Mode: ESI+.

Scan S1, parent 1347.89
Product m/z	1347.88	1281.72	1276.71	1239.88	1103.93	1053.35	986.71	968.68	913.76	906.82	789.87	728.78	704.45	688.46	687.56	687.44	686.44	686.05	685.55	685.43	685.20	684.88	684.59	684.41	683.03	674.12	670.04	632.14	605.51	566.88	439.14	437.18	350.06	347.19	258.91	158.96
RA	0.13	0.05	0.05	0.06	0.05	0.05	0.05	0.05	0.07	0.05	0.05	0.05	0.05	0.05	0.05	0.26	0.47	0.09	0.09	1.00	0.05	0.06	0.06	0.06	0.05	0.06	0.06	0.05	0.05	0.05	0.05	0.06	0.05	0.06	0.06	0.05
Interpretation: Tentative composition C84H126NaO8P2+. Another ion of the same compound would help confirm this. RT 11.9 min.

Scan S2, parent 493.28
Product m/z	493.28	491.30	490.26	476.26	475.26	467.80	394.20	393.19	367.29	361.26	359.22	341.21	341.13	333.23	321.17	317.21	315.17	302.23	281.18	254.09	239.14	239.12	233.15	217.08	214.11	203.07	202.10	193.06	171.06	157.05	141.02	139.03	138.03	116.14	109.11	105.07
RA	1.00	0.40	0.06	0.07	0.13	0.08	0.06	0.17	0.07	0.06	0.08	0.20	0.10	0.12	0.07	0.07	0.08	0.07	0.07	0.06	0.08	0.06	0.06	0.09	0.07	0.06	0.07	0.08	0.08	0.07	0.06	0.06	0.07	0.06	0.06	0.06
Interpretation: Tentative composition C25H42NaO8+. A better scan would help confirm this. RT 7.0 min.

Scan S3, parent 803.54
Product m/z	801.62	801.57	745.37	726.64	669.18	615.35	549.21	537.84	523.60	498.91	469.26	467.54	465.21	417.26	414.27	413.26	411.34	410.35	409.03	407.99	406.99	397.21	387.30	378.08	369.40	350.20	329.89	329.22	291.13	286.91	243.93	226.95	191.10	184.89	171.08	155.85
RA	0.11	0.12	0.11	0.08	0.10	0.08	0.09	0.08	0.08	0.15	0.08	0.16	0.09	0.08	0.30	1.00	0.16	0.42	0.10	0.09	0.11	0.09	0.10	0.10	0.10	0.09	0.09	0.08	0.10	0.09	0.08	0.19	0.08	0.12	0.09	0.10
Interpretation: Tentative composition C48H76NaO8+. A better scan would help confirm this. RT 9.9 min.

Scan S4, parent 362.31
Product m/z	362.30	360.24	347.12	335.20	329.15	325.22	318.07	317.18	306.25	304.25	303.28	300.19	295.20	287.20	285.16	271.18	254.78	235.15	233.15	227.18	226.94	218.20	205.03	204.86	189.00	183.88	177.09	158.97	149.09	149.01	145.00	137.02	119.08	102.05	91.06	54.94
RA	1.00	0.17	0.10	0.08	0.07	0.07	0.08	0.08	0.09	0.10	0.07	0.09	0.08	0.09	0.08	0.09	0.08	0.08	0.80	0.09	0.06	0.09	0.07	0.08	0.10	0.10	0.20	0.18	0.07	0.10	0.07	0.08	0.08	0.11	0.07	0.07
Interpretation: Tentative composition C23H40NO2+. RT 7.9 min.

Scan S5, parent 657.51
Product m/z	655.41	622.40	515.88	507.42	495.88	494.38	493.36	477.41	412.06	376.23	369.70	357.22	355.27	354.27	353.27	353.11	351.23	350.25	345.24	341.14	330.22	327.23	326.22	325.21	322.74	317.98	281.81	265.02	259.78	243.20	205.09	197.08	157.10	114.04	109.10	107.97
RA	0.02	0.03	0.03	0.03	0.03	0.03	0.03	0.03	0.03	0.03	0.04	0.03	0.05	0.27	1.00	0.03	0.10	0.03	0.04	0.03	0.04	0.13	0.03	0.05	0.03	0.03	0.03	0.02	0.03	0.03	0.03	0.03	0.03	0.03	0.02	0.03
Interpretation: Tentative composition C39H70NaO6+. RT 8.0 min.

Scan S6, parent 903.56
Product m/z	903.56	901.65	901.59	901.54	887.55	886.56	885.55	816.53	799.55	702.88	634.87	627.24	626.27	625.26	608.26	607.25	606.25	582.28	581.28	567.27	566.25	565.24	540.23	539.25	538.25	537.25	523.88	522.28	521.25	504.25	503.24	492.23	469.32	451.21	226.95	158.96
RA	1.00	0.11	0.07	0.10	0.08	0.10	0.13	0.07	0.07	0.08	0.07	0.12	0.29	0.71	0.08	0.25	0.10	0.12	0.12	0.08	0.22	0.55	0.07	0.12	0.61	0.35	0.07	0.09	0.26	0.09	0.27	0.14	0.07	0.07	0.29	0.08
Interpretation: Tentative composition C55H75N4O7+. This spectrum alone may not be enough to confirm it. (p = 0.67). RT 11.2 min.
Chance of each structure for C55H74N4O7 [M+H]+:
- C=Cc1c(C)c2cc3nc(c4c5nc(cc6[nH]c(cc1[nH]2)c(C)c6CC)C(C)=C5C(=O)OC4(O)C(=O)OC)C(CCC(=O)OCC=C(C)CCCC(C)CCCC(C)CCCC(C)C)C3C 0.11
- something else 0.89

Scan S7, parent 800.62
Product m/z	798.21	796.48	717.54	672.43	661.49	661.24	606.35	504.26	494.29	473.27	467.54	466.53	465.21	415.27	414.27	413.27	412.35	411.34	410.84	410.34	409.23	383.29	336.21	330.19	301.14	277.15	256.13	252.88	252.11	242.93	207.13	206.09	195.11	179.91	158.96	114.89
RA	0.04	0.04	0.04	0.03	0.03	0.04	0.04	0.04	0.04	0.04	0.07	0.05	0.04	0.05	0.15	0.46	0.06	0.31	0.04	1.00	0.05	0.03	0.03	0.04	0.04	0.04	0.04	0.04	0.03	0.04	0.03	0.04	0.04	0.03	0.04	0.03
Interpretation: Tentative composition C45H87NO8P+. (p = 0.60). RT 9.9 min.

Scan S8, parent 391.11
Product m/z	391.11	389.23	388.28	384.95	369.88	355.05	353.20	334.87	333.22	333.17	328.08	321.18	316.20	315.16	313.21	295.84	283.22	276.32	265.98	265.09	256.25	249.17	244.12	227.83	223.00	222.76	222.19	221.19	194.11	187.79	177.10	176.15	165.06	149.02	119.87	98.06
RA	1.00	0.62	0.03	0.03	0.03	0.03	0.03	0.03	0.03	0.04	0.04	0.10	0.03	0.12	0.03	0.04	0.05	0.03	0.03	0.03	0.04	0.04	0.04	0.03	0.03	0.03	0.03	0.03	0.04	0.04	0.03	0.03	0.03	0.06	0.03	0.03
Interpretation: Tentative composition C21H21NaO4P+. Another ion of the same compound would help confirm this. RT 7.1 min.

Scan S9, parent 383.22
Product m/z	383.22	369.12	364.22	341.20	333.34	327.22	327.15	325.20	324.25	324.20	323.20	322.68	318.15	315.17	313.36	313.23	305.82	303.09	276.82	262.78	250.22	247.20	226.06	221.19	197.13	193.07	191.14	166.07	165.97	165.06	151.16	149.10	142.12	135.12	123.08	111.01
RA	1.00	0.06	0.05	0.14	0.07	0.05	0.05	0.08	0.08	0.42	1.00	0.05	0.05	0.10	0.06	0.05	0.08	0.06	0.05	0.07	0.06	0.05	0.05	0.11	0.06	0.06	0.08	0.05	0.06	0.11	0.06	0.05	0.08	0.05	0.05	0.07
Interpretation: Tentative composition C22H32NaO4+. (p = 0.60). RT 7.1 min.

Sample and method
Organism: Cyanobacteria
Acquired on: maXis
Study design: A collection of cyanobacterial samples (plate 31) analysed by LC-MS/MS on a maXis instrument for GNPS molecular networking. Runs are fractions or extracts of different cyanobacterial strains, with no designed comparison between conditions.
Method: maXis instrument
Dataset: Cyanobacterial collection Plate31
Repository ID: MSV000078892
